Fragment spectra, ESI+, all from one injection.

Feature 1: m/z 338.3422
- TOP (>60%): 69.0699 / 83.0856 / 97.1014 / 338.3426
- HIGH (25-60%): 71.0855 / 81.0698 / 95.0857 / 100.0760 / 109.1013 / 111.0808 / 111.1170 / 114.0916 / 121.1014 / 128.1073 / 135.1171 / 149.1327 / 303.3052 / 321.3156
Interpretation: C22H44NO+; most likely C22H43NO as [M+H]+. No structure assigned. Class: Fatty Acyls. (p = 0.97). RT 21.7 min.
Peaks:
m/z 69.0699 C5H9+
m/z 71.0855 C5H11+
m/z 81.0698 C6H9+
m/z 83.0856 C6H11+
m/z 95.0857 C7H11+
m/z 97.1014 C7H13+
m/z 100.0760 C5H10NO+
m/z 109.1013 C8H13+
m/z 111.0808 C7H11O+
m/z 111.1170 C8H15+
m/z 114.0916 C6H12NO+
m/z 121.1014 C9H13+
m/z 128.1073 C7H14NO+
m/z 135.1171 C10H15+
m/z 149.1327 C11H17+
m/z 303.3052 C22H39+
m/z 321.3156 C22H41O+
m/z 338.3426 C22H44NO+ (precursor)

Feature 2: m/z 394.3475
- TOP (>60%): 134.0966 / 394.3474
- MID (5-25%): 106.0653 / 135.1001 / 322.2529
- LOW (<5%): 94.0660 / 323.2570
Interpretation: [M+H]+ of C28H43N, probably DODPA, CC(C)(C)CC(C)(C)c1ccc(Nc2ccc(C(C)(C)CC(C)(C)C)cc2)cc1. (p = 0.79). RT 22.0 min.
Peaks:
m/z 94.0660 C6H8N+
m/z 106.0653 C7H8N+
m/z 134.0966 C9H12N+
m/z 322.2529 C23H32N+ (piece *C(C)(C)c1ccc(Nc2ccc(C(C)(C)CC(C)(C)C)cc2)cc1)
m/z 394.3474 C28H44N+ (precursor)
Chance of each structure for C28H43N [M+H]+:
DODPA, CC(C)(C)CC(C)(C)c1ccc(Nc2ccc(C(C)(C)CC(C)(C)C)cc2)cc1: 79%
not listed: 21%

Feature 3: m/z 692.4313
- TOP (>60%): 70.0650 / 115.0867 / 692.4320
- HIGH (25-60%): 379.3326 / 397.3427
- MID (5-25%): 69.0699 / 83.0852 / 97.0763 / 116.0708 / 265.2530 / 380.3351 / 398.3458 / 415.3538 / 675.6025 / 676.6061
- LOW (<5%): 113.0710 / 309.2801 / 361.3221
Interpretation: Fragments with one fitting formula: 116.0708 C5H10NO2+, 115.0867 C5H11N2O+, 97.0763 C5H9N2+, 83.0852 C6H11+, 70.0650 C4H8N+, 69.0699 C5H9+. RT 20.1 min.

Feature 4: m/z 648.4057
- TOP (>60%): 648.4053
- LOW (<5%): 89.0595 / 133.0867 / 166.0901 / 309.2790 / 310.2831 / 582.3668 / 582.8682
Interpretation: Fragments with one fitting formula: 133.0867 C6H13O3+, 89.0595 C4H9O2+. RT 20.1 min.

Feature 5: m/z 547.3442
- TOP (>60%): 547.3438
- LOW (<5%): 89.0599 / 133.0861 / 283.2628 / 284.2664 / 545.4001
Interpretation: Fragments with one fitting formula: 133.0861 C6H13O3+, 89.0599 C4H9O2+. RT 19.8 min.

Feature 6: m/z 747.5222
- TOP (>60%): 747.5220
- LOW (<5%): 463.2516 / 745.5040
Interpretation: Tentative composition C38H76NaO12+. Another ion of the same compound would help confirm this. RT 21.1 min.

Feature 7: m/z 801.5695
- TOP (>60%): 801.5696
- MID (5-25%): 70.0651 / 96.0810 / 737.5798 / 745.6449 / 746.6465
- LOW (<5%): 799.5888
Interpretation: Fragments with one fitting formula: 96.0810 C6H10N+, 70.0651 C4H8N+. RT 22.0 min.

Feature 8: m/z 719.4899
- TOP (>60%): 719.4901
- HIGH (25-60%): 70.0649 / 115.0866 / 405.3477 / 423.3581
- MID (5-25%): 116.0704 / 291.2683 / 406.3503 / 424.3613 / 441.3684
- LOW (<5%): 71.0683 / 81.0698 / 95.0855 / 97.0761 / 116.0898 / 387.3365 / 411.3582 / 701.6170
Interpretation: Fragments with one fitting formula: 116.0704 C5H10NO2+, 115.0866 C5H11N2O+, 97.0761 C5H9N2+, 95.0855 C7H11+, 81.0698 C6H9+, 70.0649 C4H8N+. RT 19.7 min.

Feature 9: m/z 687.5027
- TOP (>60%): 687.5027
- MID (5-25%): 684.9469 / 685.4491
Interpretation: Likely inorganic or metal-containing ion. A better scan would help confirm this. (p = 0.78). RT 22.3 min.

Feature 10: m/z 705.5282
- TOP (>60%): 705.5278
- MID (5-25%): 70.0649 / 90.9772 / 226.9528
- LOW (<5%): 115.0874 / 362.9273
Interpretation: Fragments with one fitting formula: 115.0874 C5H11N2O+, 70.0649 C4H8N+. RT 23.1 min.

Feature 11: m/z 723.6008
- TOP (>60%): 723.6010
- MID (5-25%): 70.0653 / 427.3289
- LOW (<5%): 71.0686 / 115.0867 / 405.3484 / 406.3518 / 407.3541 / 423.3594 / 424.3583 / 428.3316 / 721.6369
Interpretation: Fragments with one fitting formula: 115.0867 C5H11N2O+, 70.0653 C4H8N+. RT 21.8 min.

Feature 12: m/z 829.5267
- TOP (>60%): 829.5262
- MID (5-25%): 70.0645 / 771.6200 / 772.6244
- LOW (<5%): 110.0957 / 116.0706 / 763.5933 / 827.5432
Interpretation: Fragments with one fitting formula: 116.0706 C5H10NO2+, 110.0957 C7H12N+, 70.0645 C4H8N+. RT 19.4 min.

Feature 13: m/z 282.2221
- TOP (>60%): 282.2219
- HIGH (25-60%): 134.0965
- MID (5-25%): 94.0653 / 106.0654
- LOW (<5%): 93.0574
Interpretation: [M+H]+ of C20H27N; a weak lead is DBDPA, CC(C)(C)c1ccc(Nc2ccc(C(C)(C)C)cc2)cc1 or something close to it. (p = 0.51). RT 19.0 min.
Peaks:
m/z 93.0574 C6H7N+•
m/z 94.0653 C6H8N+
m/z 106.0654 C7H8N+
m/z 134.0965 C9H12N+
m/z 282.2219 C20H28N+ (precursor)
Chance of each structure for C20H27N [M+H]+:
DBDPA, CC(C)(C)c1ccc(Nc2ccc(C(C)(C)C)cc2)cc1: 33%
N-phenyl-4-(2,4,4-trimethylpentan-2-yl)aniline, CC(C)(C)CC(C)(C)c1ccc(Nc2ccccc2)cc1: 13%
CC(C)(C)c1ccc(CC(C)(C)c2ccc(N)cc2)cc1 (in silico): 4%
not listed: 50%

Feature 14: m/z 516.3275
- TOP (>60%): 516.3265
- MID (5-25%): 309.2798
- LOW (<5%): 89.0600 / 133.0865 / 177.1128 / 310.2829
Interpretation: Fragments with one fitting formula: 133.0865 C6H13O3+, 89.0600 C4H9O2+. RT 20.0 min.

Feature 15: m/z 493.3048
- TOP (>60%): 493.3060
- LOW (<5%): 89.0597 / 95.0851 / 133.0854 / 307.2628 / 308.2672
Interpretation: Tentative composition C30H41N2O4+. A better scan would help confirm this. (p = 0.76). RT 19.0 min.
Peaks:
m/z 95.0851 C7H11+
m/z 307.2628 C20H35O2+
m/z 493.3060 C30H41N2O4+ (precursor)

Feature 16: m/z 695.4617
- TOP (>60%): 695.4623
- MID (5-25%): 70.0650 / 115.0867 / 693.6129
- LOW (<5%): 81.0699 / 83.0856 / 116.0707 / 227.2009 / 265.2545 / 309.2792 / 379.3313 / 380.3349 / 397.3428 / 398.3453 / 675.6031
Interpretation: Fragments with one fitting formula: 116.0707 C5H10NO2+, 115.0867 C5H11N2O+, 70.0650 C4H8N+. RT 24.0 min.

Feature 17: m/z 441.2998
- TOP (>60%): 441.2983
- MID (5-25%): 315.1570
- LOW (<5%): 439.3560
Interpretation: [M+Na]+ of C26H42O4; a weak lead is Diisononyl phthalate, CC(C)CCCCCCOC(=O)c1ccccc1C(=O)OCCCCCCC(C)C or something close to it. Class: Benzene and substituted derivatives. A better scan would help confirm this. (p = 0.56). RT 21.7 min.
Peaks:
m/z 315.1570 C17H24NaO4+
m/z 441.2983 C26H42NaO4+ (precursor)
Chance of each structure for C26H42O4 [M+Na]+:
Diisononyl phthalate, CC(C)CCCCCCOC(=O)c1ccccc1C(=O)OCCCCCCC(C)C: 56%
Bis(3,5,5-trimethylhexyl) phthalate, CC(CCOC(=O)c1ccccc1C(=O)OCCC(C)CC(C)(C)C)CC(C)(C)C: 7%
Dinonyl phthalate, CCCCCCCCCOC(=O)c1ccccc1C(=O)OCCCCCCCCC: 4%
Di(2,6-dimethyl-4-heptyl) phthalate, CC(C)CC(CC(C)C)OC(=O)c1ccccc1C(=O)OC(CC(C)C)CC(C)C: 3%
not listed: 30%

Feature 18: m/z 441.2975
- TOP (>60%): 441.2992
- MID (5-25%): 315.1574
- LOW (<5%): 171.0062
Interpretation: [M+Na]+ of C26H42O4; a weak lead is Diisononyl phthalate, CC(C)CCCCCCOC(=O)c1ccccc1C(=O)OCCCCCCC(C)C or something close to it. Class: Benzene and substituted derivatives. (p = 0.64). RT 21.5 min.
Peaks:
m/z 315.1574 C17H24NaO4+
m/z 441.2992 C26H42NaO4+ (precursor)
Chance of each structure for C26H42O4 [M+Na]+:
Diisononyl phthalate, CC(C)CCCCCCOC(=O)c1ccccc1C(=O)OCCCCCCC(C)C: 64%
Bis(3,5,5-trimethylhexyl) phthalate, CC(CCOC(=O)c1ccccc1C(=O)OCCC(C)CC(C)(C)C)CC(C)(C)C: 9%
Dinonyl phthalate, CCCCCCCCCOC(=O)c1ccccc1C(=O)OCCCCCCCCC: 5%
Di(2,6-dimethyl-4-heptyl) phthalate, CC(C)CC(CC(C)C)OC(=O)c1ccccc1C(=O)OC(CC(C)C)CC(C)C: 4%
not listed: 18%

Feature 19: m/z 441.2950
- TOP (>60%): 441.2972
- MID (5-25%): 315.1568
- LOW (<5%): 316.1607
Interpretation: [M+Na]+ of C26H42O4; probably Diisononyl phthalate, CC(C)CCCCCCOC(=O)c1ccccc1C(=O)OCCCCCCC(C)C or a near isomer. Class: Benzene and substituted derivatives. (p = 0.74). RT 21.6 min.
Peaks:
m/z 315.1568 C17H24NaO4+
m/z 441.2972 C26H42NaO4+ (precursor)
Chance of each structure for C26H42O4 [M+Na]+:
Diisononyl phthalate, CC(C)CCCCCCOC(=O)c1ccccc1C(=O)OCCCCCCC(C)C: 74%
not listed: 26%

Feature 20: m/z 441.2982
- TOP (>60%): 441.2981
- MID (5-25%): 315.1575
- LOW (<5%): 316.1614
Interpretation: [M+Na]+ of C26H42O4; probably Diisononyl phthalate, CC(C)CCCCCCOC(=O)c1ccccc1C(=O)OCCCCCCC(C)C or a near isomer. Class: Benzene and substituted derivatives. (p = 0.74). RT 21.6 min.
Peaks:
m/z 315.1575 C17H24NaO4+
m/z 441.2981 C26H42NaO4+ (precursor)
Chance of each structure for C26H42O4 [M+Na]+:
Diisononyl phthalate, CC(C)CCCCCCOC(=O)c1ccccc1C(=O)OCCCCCCC(C)C: 74%
not listed: 26%

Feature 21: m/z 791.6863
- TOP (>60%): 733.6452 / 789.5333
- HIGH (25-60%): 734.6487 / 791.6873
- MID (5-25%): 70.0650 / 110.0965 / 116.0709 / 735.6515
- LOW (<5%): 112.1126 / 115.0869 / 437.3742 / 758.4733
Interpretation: Fragments with one fitting formula: 116.0709 C5H10NO2+, 110.0965 C7H12N+, 70.0650 C4H8N+. RT 20.1 min.

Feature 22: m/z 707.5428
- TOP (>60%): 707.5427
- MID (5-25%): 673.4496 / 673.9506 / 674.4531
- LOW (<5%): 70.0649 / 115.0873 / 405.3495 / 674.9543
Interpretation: Fragments with one fitting formula: 115.0873 C5H11N2O+, 70.0649 C4H8N+. RT 23.8 min.

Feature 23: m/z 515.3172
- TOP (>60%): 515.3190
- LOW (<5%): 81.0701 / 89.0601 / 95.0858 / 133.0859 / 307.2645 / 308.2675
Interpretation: Fragments with one fitting formula: 95.0858 C7H11+, 89.0601 C4H9O2+, 81.0701 C6H9+. Tentative formulas, best first: C25H48NaO9+ (score 0.20, explains 100%). RT 19.0 min.

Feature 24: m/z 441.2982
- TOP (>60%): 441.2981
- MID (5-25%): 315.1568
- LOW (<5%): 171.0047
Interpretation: [M+Na]+ of C26H42O4; a weak lead is Diisononyl phthalate, CC(C)CCCCCCOC(=O)c1ccccc1C(=O)OCCCCCCC(C)C or something close to it. Class: Benzene and substituted derivatives. (p = 0.64). RT 21.6 min.
Peaks:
m/z 315.1568 C17H24NaO4+
m/z 441.2981 C26H42NaO4+ (precursor)
Chance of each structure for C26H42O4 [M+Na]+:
Diisononyl phthalate, CC(C)CCCCCCOC(=O)c1ccccc1C(=O)OCCCCCCC(C)C: 64%
Bis(3,5,5-trimethylhexyl) phthalate, CC(CCOC(=O)c1ccccc1C(=O)OCCC(C)CC(C)(C)C)CC(C)(C)C: 9%
Dinonyl phthalate, CCCCCCCCCOC(=O)c1ccccc1C(=O)OCCCCCCCCC: 5%
Di(2,6-dimethyl-4-heptyl) phthalate, CC(C)CC(CC(C)C)OC(=O)c1ccccc1C(=O)OC(CC(C)C)CC(C)C: 4%
not listed: 18%

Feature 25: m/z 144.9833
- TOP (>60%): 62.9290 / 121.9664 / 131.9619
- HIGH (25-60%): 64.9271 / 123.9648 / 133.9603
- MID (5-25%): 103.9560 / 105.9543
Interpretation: Likely inorganic or metal-containing ion. (p = 0.80). RT 23.1 min.

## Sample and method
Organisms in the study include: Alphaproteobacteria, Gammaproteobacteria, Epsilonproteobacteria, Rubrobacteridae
Mass spectrometer: maXis
Study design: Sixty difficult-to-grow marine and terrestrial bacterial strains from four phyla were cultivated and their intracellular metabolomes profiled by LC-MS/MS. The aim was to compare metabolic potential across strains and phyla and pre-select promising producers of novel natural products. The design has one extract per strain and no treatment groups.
Sample metadata: material: bacterial cells; extract: acetone extract of biomass; method: C18 reversed phase, positive ESI, maXis QToF
Dataset: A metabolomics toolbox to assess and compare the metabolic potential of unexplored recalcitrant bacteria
